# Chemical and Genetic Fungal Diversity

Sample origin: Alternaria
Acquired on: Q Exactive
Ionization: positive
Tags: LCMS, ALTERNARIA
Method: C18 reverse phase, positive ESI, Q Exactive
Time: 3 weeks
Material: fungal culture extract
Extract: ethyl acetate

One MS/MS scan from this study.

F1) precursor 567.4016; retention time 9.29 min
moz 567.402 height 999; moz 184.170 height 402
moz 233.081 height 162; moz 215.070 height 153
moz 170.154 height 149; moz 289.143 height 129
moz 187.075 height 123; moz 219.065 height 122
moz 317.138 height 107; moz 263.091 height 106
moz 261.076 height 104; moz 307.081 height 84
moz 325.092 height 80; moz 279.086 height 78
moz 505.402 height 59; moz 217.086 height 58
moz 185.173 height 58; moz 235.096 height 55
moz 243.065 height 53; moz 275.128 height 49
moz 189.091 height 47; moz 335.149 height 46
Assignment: Composition C34H56NaO5+; not identified further. Another ion of the same compound would help confirm this.
